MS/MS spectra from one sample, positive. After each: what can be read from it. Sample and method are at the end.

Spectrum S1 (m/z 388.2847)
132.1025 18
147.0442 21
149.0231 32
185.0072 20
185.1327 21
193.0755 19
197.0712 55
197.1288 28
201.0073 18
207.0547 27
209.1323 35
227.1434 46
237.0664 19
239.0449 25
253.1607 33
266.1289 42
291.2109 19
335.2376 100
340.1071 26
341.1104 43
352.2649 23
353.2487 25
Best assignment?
Ion formula probably C24H38NO3+. tR 13.6 min.

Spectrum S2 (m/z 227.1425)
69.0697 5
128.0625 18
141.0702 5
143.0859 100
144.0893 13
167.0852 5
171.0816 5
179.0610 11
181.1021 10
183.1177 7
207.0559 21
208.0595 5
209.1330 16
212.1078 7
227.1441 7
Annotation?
Ion formula probably C16H19O+. Estimated probability 0.80. tR 16.8 min.
Annotated peaks: 227.1441: precursor; 209.1330: C16H17+ (loss of H2O); 183.1177: C14H15+ (loss of C2H4O); 181.1021: C14H13+ (loss of C2H6O); 171.0816: C12H11O+ (loss of C4H8); 167.0852: C13H11+ (loss of C3H8O); 143.0859: C11H11+ (loss of C5H8O); 141.0702: C11H9+ (loss of C5H10O); 128.0625: C10H8+•; 69.0697: C5H9+

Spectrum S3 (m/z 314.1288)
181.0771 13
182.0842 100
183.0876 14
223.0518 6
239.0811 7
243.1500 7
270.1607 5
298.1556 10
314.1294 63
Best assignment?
Ion formula probably C20H16N3O+. Estimated probability 0.57. tR 11.1 min.
Annotated peaks: 314.1294: precursor; 182.0842: C12H10N2+•; 181.0771: C12H9N2+

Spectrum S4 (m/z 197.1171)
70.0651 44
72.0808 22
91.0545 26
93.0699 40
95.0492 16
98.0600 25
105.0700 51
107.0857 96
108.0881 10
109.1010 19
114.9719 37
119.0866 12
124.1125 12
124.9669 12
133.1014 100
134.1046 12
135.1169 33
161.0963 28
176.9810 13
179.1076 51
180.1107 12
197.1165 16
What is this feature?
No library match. No formula scored well. Losses from the precursor: H2O to 179.1076, 2 H2O to 161.0963, CH2O2 + H2O to 133.1014. Fragments with one fitting formula: 135.1169 C10H15+, 133.1014 C10H13+, 124.1125 C8H14N+, 109.1010 C8H13+, 107.0857 C8H11+, 105.0700 C8H9+, 95.0492 C6H7O+, 93.0699 C7H9+, 91.0545 C7H7+, 72.0808 C4H10N+. Often a marker: 91.0545 (benzyl or tropylium); isomers are possible. tR 10.8 min.

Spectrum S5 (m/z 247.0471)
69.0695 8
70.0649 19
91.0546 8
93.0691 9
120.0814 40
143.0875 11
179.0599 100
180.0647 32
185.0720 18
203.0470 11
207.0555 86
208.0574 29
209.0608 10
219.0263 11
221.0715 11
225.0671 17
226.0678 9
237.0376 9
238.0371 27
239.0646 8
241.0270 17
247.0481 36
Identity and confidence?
Tentatively phenazine-1-carboxylic acid, O=C(O)c1cccc2nc3ccccc3nc12 or a related isomer (C13H8N2O2, [M+Na]+). tR 15.8 min.

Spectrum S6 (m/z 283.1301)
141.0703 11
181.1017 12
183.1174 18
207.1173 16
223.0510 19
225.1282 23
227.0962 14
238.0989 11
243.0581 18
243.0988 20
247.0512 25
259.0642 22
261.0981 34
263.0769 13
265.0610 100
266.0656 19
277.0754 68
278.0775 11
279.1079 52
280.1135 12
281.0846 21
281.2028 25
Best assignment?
Reads as calcium adduct ion (CaC10H24N2O3Na+). Estimated probability 0.60. tR 16.5 min.

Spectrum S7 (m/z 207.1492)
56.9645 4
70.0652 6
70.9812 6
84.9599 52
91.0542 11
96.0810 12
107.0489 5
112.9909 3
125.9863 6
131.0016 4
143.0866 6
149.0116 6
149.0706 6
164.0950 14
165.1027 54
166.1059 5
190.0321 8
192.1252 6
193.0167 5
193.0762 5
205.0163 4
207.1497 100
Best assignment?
C12H19N2O+; most likely C12H18N2O as [M+H]+. No structure assigned. Estimated probability 0.85. tR 15.3 min.
Annotated peaks: 207.1497: precursor; 192.1252: C11H16N2O+•; 165.1027: C9H13N2O+ (loss of C3H6); 164.0950: C9H12N2O+•; 149.0706: C8H9N2O+ (loss of C4H10); 143.0866: C11H11+ (loss of CH8N2O); 107.0489: C7H7O+; 96.0810: C6H10N+; 91.0542: C7H7+; 70.0652: C4H8N+

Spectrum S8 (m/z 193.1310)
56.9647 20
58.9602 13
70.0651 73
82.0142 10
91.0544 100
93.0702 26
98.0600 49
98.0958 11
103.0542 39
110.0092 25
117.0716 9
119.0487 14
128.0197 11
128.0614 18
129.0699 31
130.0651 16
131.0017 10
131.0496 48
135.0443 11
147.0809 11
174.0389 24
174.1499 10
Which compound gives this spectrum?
C9H18N2NaO+; most likely C9H18N2O as [M+Na]+. No structure assigned. Another ion of the same compound would help confirm this. Estimated probability 0.87. tR 12.2 min.
Annotated peaks: 103.0542: C8H7+ (loss of CH11N2NaO); 98.0958: C6H12N+ (loss of C3H6NNaO); 98.0600: C5H8NO+ (loss of C4H10NNa); 93.0702: C7H9+; 91.0544: C7H7+; 70.0651: C4H8N+

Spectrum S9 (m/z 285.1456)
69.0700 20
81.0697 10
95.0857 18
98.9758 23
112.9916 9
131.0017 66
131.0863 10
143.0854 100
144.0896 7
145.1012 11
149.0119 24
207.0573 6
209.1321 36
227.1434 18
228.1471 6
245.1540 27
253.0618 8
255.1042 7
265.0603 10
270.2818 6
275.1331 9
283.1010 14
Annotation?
Ion formula probably C16H22NaO3+. Estimated probability 0.78. tR 16.9 min.
Annotated peaks: 245.1540: C16H21O2+ (loss of HNaO); 227.1434: C16H19O+ (loss of H3NaO2); 209.1321: C16H17+ (loss of H5NaO3); 145.1012: C11H13+; 143.0854: C11H11+; 131.0863: C10H11+; 95.0857: C7H11+; 81.0697: C6H9+; 69.0700: C5H9+

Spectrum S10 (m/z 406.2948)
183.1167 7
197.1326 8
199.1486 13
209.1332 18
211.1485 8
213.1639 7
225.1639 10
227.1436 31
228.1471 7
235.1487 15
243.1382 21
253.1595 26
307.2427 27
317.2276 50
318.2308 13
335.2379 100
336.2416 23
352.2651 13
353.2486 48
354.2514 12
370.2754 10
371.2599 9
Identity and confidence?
C24H40NO4+; most likely C24H39NO4 as [M+H]+. No structure assigned. Estimated probability 0.84. tR 13.7 min.
Annotated peaks: 371.2599: C24H35O3+ (loss of H2O + NH3); 370.2754: C24H36NO2+ (loss of 2 H2O); 353.2486: C24H33O2+ (loss of 2 H2O + NH3); 352.2651: C24H34NO+ (loss of 3 H2O); 335.2379: C24H31O+ (loss of H9NO3); 317.2276: C24H29+ (loss of H11NO4); 307.2427: C23H31+ (loss of CH9NO4); 213.1639: C16H21+; 211.1485: C16H19+; 209.1332: C16H17+; 199.1486: C15H19+; 197.1326: C15H17+; 183.1167: C14H15+
Ranked candidates for C24H39NO4 [M+H]+: 0.15 CC(CCC(N)=O)C1CCC2C3C(=O)CC4CC(O)CCC4(C)C3CC(O)C12C (in silico); 0.85 other

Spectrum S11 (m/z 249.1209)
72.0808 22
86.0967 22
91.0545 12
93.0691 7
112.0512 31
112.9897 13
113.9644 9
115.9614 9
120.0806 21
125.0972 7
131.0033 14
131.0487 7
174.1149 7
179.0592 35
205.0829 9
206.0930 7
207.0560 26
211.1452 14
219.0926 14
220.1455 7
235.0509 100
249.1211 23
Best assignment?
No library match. No formula scored well. Fragments with one fitting formula: 120.0806 C8H10N+, 91.0545 C7H7+, 86.0967 C5H12N+, 72.0808 C4H10N+. Often a marker: 120.0806 (phenylalanine immonium), 86.0967 (leucine or isoleucine immonium); isomers are possible. tR 11.0 min.

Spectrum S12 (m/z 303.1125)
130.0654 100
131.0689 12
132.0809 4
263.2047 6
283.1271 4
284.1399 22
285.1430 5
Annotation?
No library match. Tentative formulas, best first: C19H15N2O2+ (score 0.21, explains 44%). Fragments with one fitting formula: 130.0654 C9H8N+. Often a marker: 130.0654 (indole methylene); isomers are possible. tR 10.2 min.

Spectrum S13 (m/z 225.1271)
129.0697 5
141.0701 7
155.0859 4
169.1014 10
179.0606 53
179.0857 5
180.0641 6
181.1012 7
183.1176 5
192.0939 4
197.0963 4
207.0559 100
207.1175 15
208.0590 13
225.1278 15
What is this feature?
Reads as calcium adduct ion (CaC10H21N2O+). Estimated probability 0.56. tR 16.5 min.

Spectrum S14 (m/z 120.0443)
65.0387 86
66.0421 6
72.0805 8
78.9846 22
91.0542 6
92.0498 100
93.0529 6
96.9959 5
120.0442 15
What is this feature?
C7H6NO+; most likely C7H7NO2 as [M+H-H2O]+. No structure assigned. This scan alone may not settle the call. Estimated probability 0.77. tR 12.7 min.
Annotated peaks: 120.0442: precursor; 92.0498: C6H6N+ (loss of CO); 65.0387: C5H5+ (loss of C2HNO)
Ranked candidates for C7H7NO2 [M+H-H2O]+: 0.44 2-Aminobenzoic acid, Nc1ccccc1C(=O)O; 0.04 2-Pyridylacetic acid, O=C(O)Cc1ccccn1; 0.52 other

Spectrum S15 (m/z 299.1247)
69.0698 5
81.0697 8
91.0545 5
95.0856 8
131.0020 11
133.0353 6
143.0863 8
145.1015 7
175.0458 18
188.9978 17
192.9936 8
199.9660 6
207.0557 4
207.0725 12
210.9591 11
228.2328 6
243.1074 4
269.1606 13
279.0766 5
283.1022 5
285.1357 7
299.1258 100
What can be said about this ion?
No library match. No formula scored well. Fragments with one fitting formula: 145.1015 C11H13+, 143.0863 C11H11+, 95.0856 C7H11+, 91.0545 C7H7+, 81.0697 C6H9+, 69.0698 C5H9+. Often a marker: 91.0545 (benzyl or tropylium); isomers are possible. tR 16.8 min.

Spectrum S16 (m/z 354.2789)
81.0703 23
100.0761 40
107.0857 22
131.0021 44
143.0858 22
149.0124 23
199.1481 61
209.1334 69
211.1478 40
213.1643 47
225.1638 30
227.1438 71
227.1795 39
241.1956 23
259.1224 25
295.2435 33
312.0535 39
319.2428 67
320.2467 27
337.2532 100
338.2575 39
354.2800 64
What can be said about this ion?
Ion formula probably C24H36NO+. Estimated probability 0.69. tR 14.9 min.
Annotated peaks: 354.2800: precursor; 337.2532: C24H33O+ (loss of NH3); 319.2428: C24H31+ (loss of H2O + NH3); 295.2435: C22H31+ (loss of C2H5NO); 241.1956: C18H25+; 227.1795: C17H23+; 227.1438: C16H19O+; 225.1638: C17H21+; 213.1643: C16H21+; 211.1478: C16H19+; 209.1334: C16H17+; 199.1481: C15H19+; 143.0858: C11H11+; 107.0857: C8H11+; 100.0761: C5H10NO+; 81.0703: C6H9+
Ranked candidates for C24H39NO3 [M+H-2H2O]+: 0.47 CC(CCC(N)=O)C1CCC2=C3CCC4CC(O)CCC4(C)C3CC(O)C21C; 0.53 other

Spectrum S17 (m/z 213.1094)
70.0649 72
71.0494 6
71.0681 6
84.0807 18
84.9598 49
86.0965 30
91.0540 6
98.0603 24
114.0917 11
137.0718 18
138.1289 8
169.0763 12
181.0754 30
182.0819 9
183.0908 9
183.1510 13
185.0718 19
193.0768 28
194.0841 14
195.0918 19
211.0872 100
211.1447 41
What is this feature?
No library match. No formula scored well. Fragments with one fitting formula: 84.0807 C5H10N+, 71.0494 C4H7O+, 70.0649 C4H8N+. Often a marker: 84.0807 (lysine or pipecolate immonium), 70.0649 (proline immonium); isomers are possible. tR 11.5 min.

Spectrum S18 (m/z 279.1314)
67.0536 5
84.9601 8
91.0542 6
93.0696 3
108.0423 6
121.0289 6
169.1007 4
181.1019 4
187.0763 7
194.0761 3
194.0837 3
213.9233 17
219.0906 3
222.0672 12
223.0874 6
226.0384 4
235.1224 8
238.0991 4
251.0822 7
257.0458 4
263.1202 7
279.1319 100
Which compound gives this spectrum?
Ion formula C12H20N2NaO4+; adduct and structure open. Another ion of the same compound would help confirm this. tR 14.3 min.

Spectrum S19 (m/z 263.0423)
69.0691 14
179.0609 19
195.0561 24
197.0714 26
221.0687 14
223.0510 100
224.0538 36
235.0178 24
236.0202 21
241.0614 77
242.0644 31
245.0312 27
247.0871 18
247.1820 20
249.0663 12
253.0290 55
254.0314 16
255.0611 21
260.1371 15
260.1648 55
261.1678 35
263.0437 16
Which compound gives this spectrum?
C13H8N2NaO3+; most likely C13H8N2O3 as [M+Na]+. No structure assigned. Some main peaks are unassigned, so the spectrum may be mixed. tR 16.1 min.

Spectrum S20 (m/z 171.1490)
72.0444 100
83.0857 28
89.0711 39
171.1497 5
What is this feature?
C9H19N2O+; most likely C9H18N2O as [M+H]+. No structure assigned. Estimated probability 0.89. tR 12.1 min.
Annotated peaks: 171.1497: precursor; 89.0711: C3H9N2O+ (loss of C6H10); 83.0857: C6H11+ (loss of C3H8N2O); 72.0444: C3H6NO+ (loss of C6H13N)
Ranked candidates for C9H18N2O [M+H]+: 0.28 3-Cyclohexyl-1,1-dimethylurea, CN(C)C(=O)NC1CCCCC1; 0.72 other

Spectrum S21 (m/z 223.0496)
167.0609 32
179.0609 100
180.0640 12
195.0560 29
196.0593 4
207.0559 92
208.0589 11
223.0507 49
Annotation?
C13H7N2O2+; most likely C13H6N2O2 as [M+H]+. No structure assigned. Likely class: Diazanaphthalenes. Estimated probability 0.88. tR 16.1 min.
Annotated peaks: 223.0507: precursor; 195.0560: C12H7N2O+ (loss of CO); 179.0609: C12H7N2+ (loss of CO2); 167.0609: C11H7N2+ (loss of C2O2)

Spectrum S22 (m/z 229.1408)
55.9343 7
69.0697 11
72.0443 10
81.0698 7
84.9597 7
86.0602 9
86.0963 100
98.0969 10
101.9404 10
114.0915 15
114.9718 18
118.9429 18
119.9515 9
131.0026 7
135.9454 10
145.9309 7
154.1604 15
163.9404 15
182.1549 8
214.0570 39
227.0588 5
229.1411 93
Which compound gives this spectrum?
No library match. No formula scored well. Fragments with one fitting formula: 86.0963 C5H12N+. Often a marker: 86.0963 (leucine or isoleucine immonium); isomers are possible. tR 10.9 min.

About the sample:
Source: Pseudomonas aurantiaca
Acquired on: maXis
Preparation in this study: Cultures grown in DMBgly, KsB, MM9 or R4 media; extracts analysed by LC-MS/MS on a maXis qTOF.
Sample metadata: medium: KsB; strain: PB-St2
Data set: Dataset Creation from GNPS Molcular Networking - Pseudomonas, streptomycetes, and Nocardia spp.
